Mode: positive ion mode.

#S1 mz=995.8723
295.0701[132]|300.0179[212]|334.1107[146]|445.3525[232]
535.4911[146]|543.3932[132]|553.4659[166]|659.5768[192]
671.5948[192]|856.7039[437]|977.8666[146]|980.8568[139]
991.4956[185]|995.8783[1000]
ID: Composition C63H115N2O6+; not identified further. This ion alone may not settle the call. Retention time: 571 s. Energy setting: 20.

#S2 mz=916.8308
561.4782[633] C35H63NO4+•|561.5054[546]|562.4863[374] C35H64NO4+|590.5057[304]
618.5520[235]|619.5574[1000]|620.5676[237]|643.5665[335] C42H75O4+
657.5820[635] C43H77O4+|658.5782[335] C42H76NO4+|659.6008[471] C43H79O4+|659.7367[236]
660.5923[261] C42H78NO4+|916.8291[415] C58H110NO6+ precursor
ID: Composition C58H110NO6+; not identified further. Likely class: Glycerolipids. Retention time: 573 s. Energy setting: 20.

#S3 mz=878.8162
109.1012[48] C8H13+|265.2567[38]|577.5159[895] C37H69O4+|578.5251[564]
579.5317[836] C37H71O4+|579.5565[206]|580.5369[385]|605.5463[1000]
606.5453[566] C38H72NO4+|607.5624[84] C39H75O4+|878.8224[169] C55H108NO6+ precursor
ID: Composition C55H108NO6+; not identified further. Likely class: Glycerolipids. Retention time: 578 s. Energy setting: 20.

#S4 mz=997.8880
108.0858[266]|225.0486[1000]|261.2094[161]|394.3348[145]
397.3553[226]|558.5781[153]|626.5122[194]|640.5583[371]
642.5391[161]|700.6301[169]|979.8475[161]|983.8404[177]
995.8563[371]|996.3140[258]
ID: Tentative composition C63H117N2O6+. This ion alone may not settle the call. Retention time: 591 s. Energy setting: 20.

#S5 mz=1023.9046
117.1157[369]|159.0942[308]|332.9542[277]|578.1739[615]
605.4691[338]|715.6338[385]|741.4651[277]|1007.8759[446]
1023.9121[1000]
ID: Composition C65H119N2O6+; not identified further. This ion alone may not settle the call. Retention time: 602 s. Energy setting: 20.

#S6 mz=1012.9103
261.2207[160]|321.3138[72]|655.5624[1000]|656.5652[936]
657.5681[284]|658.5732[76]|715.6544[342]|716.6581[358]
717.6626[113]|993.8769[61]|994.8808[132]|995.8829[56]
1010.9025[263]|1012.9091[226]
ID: Composition C65H120NO6+; not identified further. Likely class: Glycerolipids. The selected precursor is its M+2 isotope peak. Retention time: 624 s. Energy setting: 20.

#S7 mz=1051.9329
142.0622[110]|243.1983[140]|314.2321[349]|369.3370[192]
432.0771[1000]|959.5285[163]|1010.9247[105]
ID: Composition C67H123N2O6+; not identified further. This ion alone may not settle the call. Retention time: 625 s. Energy setting: 20.

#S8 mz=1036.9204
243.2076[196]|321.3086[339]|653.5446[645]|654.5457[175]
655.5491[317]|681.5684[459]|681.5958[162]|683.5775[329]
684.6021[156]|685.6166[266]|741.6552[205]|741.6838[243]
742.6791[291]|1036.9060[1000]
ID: Tentative composition C67H122NO6+. Retention time: 631 s. Energy setting: 20.

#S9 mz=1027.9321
396.3208[207]|655.5526[393] C42H73NO4+•|656.5448[252] C41H72N2O4+•|656.5884[453] C42H76N2O3+•
670.5809[555] C43H76NO4+|671.5471[204] C42H73NO5+•|671.5788[353]|672.5792[727] C42H76N2O4+•
730.6566[352] C46H86N2O4+•|730.6935[187] C44H92NO6+|778.4550[384]|991.9271[190]
1009.9189[209]|1025.8663[1000]
ID: Composition C65H123N2O6+; not identified further. This ion alone may not settle the call. Retention time: 638 s. Energy setting: 20.

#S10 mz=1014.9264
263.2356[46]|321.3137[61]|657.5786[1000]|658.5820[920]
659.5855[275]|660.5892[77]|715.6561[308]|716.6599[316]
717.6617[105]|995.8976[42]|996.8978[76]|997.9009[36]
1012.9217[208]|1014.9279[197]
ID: Tentative composition C65H122NO6+. Retention time: 644 s. Energy setting: 20.

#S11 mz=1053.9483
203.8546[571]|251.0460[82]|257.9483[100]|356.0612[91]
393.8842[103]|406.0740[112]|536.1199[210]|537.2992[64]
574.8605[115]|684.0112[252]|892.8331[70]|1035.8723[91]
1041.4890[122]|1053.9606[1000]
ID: Composition C67H125N2O6+; not identified further. This ion alone may not settle the call. Much of the strong signal is not assigned to this ion. Retention time: 646 s. Energy setting: 20.

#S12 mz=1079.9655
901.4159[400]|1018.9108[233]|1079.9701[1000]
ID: Composition C69H127N2O6+; not identified further. This ion alone may not settle the call. Retention time: 655 s. Energy setting: 20.

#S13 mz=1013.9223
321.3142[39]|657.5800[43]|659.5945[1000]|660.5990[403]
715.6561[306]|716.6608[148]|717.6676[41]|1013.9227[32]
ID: Tentative composition C65H122NO6+. Retention time: 661 s. Energy setting: 20.

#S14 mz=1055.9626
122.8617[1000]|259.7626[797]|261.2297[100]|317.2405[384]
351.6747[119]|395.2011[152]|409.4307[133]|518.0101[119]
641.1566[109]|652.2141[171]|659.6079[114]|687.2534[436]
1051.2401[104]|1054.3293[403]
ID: Composition C67H127N2O6+; not identified further. This ion alone may not settle the call. Retention time: 666 s. Energy setting: 20.

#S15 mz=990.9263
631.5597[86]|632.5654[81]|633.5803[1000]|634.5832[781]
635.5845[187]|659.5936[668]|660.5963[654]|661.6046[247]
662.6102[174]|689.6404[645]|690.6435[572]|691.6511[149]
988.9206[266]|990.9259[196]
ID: Composition C63H122NO6+; not identified further. Likely class: Glycerolipids. The selected precursor is its M+2 isotope peak. Retention time: 666 s. Energy setting: 20.

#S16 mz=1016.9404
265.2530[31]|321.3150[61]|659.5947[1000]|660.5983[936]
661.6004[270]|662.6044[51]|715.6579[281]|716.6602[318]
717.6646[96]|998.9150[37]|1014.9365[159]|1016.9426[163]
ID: Tentative composition C65H124NO6+. The selected precursor is its M+2 isotope peak. Retention time: 666 s. Energy setting: 20.

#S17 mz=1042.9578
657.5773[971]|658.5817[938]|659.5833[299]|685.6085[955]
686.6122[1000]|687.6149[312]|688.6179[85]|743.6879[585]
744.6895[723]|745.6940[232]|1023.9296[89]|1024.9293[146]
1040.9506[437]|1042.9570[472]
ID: Composition C67H126NO6+; not identified further. The selected precursor is its M+2 isotope peak. Retention time: 676 s. Energy setting: 20.

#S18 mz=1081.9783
158.0810[319] C7H12NO3+|661.6179[257] C46H79NO+•|685.5931[248]|1001.3990[159]
1081.9896[1000] C69H129N2O6+ precursor
ID: Tentative composition C69H129N2O6+. This ion alone may not settle the call. Retention time: 677 s. Energy setting: 20.

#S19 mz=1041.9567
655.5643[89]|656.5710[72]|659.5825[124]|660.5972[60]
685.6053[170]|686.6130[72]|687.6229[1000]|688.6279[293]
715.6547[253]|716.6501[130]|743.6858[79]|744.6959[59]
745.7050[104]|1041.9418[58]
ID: Composition C67H126NO6+; not identified further. The selected precursor is its M+1 isotope peak. Retention time: 695 s. Energy setting: 20.

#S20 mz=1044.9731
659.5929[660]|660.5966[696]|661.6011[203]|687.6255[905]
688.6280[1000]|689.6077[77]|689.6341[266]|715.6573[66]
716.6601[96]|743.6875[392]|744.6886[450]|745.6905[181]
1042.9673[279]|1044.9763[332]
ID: Tentative composition C67H128NO6+. The selected precursor is its M+2 isotope peak. Retention time: 703 s. Energy setting: 20.

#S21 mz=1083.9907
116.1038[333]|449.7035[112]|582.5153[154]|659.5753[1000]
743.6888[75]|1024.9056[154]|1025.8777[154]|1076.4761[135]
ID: Composition C69H131N2O6+; not identified further. This ion alone may not settle the call. Retention time: 706 s. Energy setting: 20.

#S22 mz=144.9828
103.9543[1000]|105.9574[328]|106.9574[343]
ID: Tentative composition C5H2N2NaS+. This scan alone may not settle the call. Much of the strong signal is not assigned to this ion. Retention time: 811 s. Energy setting: 20.

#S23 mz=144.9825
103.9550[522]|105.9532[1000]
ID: Tentative composition C5H2N2NaS+. This scan alone may not settle the call. Much of the strong signal is not assigned to this ion. Retention time: 855 s. Energy setting: 20.

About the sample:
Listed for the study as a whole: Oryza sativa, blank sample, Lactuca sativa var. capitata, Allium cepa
Instrument: Waters Xevo G2 Q-Tof
Run details: tissue: seed; organism: Brassica napus
Data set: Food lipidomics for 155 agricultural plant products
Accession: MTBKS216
